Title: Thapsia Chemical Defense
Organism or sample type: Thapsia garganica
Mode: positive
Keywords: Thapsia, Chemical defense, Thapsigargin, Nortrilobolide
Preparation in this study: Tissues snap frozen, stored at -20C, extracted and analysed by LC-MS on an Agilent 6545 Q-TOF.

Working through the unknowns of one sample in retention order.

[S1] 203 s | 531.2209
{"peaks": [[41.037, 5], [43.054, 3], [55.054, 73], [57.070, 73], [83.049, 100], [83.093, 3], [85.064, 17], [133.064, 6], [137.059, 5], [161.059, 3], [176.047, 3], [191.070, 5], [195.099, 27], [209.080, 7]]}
Tentatively CC=C(C)C(=O)OC(c1cc(OC)c2c(c1)OCO2)C(C)OC(=O)C(C)(O)C(C)OC(=O)CC(C)C or a related isomer (C26H36O10, [M+Na]+). Class: Benzodioxoles.
Peak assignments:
  209.080 C11H13O4+
  195.099 C9H16NaO3+
  191.070 C11H11O3+
  137.059 C8H9O2+
  133.064 C9H9O+
  85.064 C5H9O+
  83.049 C5H7O+
  57.070 C4H9+
  55.054 C4H7+
  41.037 C3H5+
Possible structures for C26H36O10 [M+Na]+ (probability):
  CC=C(C)C(=O)OC(c1cc(OC)c2c(c1)OCO2)C(C)OC(=O)C(C)(O)C(C)OC(=O)CC(C)C, p=34%
  CC=C(C)C(=O)OC(c1cc(OC)c2c(c1)OCO2)C(C)OC(=O)C(C)(O)C(C)OC(=O)C(C)CC, p=15%
  COc1cc(C(OC(=O)C=C(C)C)C(C)OC(=O)C(C)(O)C(C)OC(=O)CC(C)C)cc2c1OCO2, p=5%
  something else, p=46%

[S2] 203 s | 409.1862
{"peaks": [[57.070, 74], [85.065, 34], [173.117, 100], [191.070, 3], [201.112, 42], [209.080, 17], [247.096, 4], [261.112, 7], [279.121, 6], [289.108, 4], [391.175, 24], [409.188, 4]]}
Ion formula probably C21H29O8+.
Peak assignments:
  409.188 precursor
  391.175 C21H27O7+
  279.121 C15H19O5+
  261.112 C15H17O4+
  209.080 C11H13O4+
  201.112 C10H17O4+
  173.117 C9H17O3+
  85.065 C5H9O+
  57.070 C4H9+

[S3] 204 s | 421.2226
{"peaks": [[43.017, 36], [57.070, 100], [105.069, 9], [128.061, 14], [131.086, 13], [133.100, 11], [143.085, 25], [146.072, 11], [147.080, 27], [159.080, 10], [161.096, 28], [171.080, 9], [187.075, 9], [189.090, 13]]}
C23H33O7+; most likely C23H32O7 as [M+H]+. No structure assigned.
Peak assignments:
  189.090 C12H13O2+
  187.075 C12H11O2+
  171.080 C12H11O+
  161.096 C11H13O+
  159.080 C11H11O+
  147.080 C10H11O+
  146.072 C10H10O+•
  143.085 C11H11+
  133.100 C10H13+
  131.086 C10H11+
  128.061 C10H8+•
  105.069 C8H9+
  57.070 C4H9+
  43.017 C2H3O+

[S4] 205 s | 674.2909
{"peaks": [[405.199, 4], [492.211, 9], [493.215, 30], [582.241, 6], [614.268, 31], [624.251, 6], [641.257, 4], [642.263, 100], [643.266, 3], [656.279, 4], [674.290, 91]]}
C36H41N4O9+; most likely C36H40N4O9 as [M+H]+. No structure assigned. Class: Tetrapyrroles and derivatives. What was isolated is the M+1 isotope of that ion.

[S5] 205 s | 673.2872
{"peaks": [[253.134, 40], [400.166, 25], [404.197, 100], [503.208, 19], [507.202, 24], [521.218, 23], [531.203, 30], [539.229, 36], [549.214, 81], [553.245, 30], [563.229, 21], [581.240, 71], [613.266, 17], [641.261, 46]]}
C36H41N4O9+; most likely C36H40N4O9 as [M+H]+. No structure assigned.
Peak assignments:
  641.261 C35H37N4O8+
  613.266 C34H37N4O7+
  581.240 C33H33N4O6+
  253.134 C16H17N2O+

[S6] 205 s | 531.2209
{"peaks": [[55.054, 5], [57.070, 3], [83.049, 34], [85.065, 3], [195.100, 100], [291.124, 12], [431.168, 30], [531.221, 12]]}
Tentatively CC=C(C)C(=O)OC(c1cc(OC)c2c(c1)OCO2)C(C)OC(=O)C(C)(O)C(C)OC(=O)CC(C)C or a related isomer (C26H36O10, [M+Na]+). Class: Benzodioxoles.
Peak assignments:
  531.221 precursor
  291.124 C16H19O5+
  83.049 C5H7O+
  55.054 C4H7+
Possible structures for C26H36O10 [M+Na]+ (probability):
  CC=C(C)C(=O)OC(c1cc(OC)c2c(c1)OCO2)C(C)OC(=O)C(C)(O)C(C)OC(=O)CC(C)C, p=37%
  CC=C(C)C(=O)OC(c1cc(OC)c2c(c1)OCO2)C(C)OC(=O)C(C)(O)C(C)OC(=O)C(C)CC, p=26%
  COc1cc(C(OC(=O)C=C(C)C)C(C)OC(=O)C(C)(O)C(C)OC(=O)CC(C)C)cc2c1OCO2, p=7%
  something else, p=30%

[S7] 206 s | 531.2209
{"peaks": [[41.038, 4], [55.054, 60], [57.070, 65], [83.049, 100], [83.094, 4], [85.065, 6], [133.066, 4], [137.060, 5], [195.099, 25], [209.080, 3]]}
Tentatively CC=C(C)C(=O)OC(c1cc(OC)c2c(c1)OCO2)C(C)OC(=O)C(C)(O)C(C)OC(=O)CC(C)C or a related isomer (C26H36O10, [M+Na]+). Class: Benzodioxoles.
Peak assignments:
  195.099 C9H16NaO3+
  137.060 C8H9O2+
  85.065 C5H9O+
  83.049 C5H7O+
  57.070 C4H9+
  55.054 C4H7+
Possible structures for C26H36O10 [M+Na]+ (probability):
  CC=C(C)C(=O)OC(c1cc(OC)c2c(c1)OCO2)C(C)OC(=O)C(C)(O)C(C)OC(=O)CC(C)C, p=34%
  CC=C(C)C(=O)OC(c1cc(OC)c2c(c1)OCO2)C(C)OC(=O)C(C)(O)C(C)OC(=O)C(C)CC, p=15%
  COc1cc(C(OC(=O)C=C(C)C)C(C)OC(=O)C(C)(O)C(C)OC(=O)CC(C)C)cc2c1OCO2, p=5%
  something else, p=46%

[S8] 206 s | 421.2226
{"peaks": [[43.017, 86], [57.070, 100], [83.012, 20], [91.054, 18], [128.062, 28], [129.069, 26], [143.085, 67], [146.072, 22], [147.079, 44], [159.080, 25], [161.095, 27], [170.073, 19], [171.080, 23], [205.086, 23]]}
C23H33O7+; most likely C23H32O7 as [M+H]+. No structure assigned.
Peak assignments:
  205.086 C12H13O3+
  171.080 C12H11O+
  170.073 C12H10O+•
  161.095 C11H13O+
  159.080 C11H11O+
  147.079 C10H11O+
  146.072 C10H10O+•
  143.085 C11H11+
  129.069 C10H9+
  128.062 C10H8+•
  91.054 C7H7+
  83.012 C4H3O2+
  57.070 C4H9+
  43.017 C2H3O+

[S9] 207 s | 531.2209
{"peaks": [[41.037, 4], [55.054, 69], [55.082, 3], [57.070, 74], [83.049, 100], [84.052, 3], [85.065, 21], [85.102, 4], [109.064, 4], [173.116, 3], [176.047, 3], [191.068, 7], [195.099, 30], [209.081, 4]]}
Tentatively CC=C(C)C(=O)OC(c1cc(OC)c2c(c1)OCO2)C(C)OC(=O)C(C)(O)C(C)OC(=O)CC(C)C or a related isomer (C26H36O10, [M+Na]+). Class: Benzodioxoles.
Peak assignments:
  195.099 C9H16NaO3+
  191.068 C9H12NaO3+
  109.064 C7H9O+
  85.065 C5H9O+
  83.049 C5H7O+
  57.070 C4H9+
  55.054 C4H7+
Possible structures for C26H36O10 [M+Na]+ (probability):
  CC=C(C)C(=O)OC(c1cc(OC)c2c(c1)OCO2)C(C)OC(=O)C(C)(O)C(C)OC(=O)CC(C)C, p=34%
  CC=C(C)C(=O)OC(c1cc(OC)c2c(c1)OCO2)C(C)OC(=O)C(C)(O)C(C)OC(=O)C(C)CC, p=15%
  COc1cc(C(OC(=O)C=C(C)C)C(C)OC(=O)C(C)(O)C(C)OC(=O)CC(C)C)cc2c1OCO2, p=5%
  something else, p=46%

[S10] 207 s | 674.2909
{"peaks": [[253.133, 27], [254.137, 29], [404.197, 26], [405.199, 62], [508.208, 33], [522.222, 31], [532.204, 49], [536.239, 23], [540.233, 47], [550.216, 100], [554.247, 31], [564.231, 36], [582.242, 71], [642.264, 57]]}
C36H41N4O9+; most likely C36H40N4O9 as [M+H]+. No structure assigned. What was isolated is the M+1 isotope of that ion.

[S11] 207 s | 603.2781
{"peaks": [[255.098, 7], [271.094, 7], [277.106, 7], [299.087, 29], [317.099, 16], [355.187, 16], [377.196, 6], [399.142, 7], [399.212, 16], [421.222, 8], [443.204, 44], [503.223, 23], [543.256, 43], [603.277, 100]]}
Tentatively CC=C(C)C(=O)OC1C(C)=C2C(C1OC(=O)CCCCCCC)C(C)(OC(C)=O)CC(O)C1(O)C2OC(=O)C1(C)O (C30H44O11, [M+Na]+). Class: Carboxylic acids and derivatives.
Peak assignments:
  603.277 precursor
  421.222 C23H33O7+
  399.212 C22H32NaO5+
  399.142 C20H24NaO7+
  377.196 C21H29O6+
  355.187 C20H28NaO4+
  317.099 C15H18NaO6+
  299.087 C15H16NaO5+
  255.098 C14H16NaO3+
Possible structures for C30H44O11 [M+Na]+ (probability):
  CC=C(C)C(=O)OC1C(C)=C2C(C1OC(=O)CCCCCCC)C(C)(OC(C)=O)CC(O)C1(O)C2OC(=O)C1(C)O, p=59%
  CC=C(C)C(=O)OC1C(C)=C2C(C1OC(=O)CCCCCCC)C(C)(OC(C)=O)CC1OC(=O)C(C)(O)C1(O)C2O, p=7%
  something else, p=34%

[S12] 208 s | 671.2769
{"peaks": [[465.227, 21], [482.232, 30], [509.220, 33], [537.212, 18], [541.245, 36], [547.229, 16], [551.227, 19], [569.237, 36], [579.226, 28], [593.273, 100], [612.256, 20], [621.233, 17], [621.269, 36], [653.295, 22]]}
Losses from the precursor: C6H10O5 to 509.220. Formula: undetermined. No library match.

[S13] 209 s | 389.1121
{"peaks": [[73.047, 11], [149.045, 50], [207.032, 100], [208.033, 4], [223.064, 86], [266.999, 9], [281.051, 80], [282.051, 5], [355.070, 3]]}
Likely siloxane background ion.

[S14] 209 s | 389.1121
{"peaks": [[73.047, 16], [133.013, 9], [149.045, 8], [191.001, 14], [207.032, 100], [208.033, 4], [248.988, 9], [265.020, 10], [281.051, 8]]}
Likely siloxane background ion.

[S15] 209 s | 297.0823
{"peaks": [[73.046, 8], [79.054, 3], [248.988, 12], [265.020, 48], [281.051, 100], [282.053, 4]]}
Likely siloxane background ion.
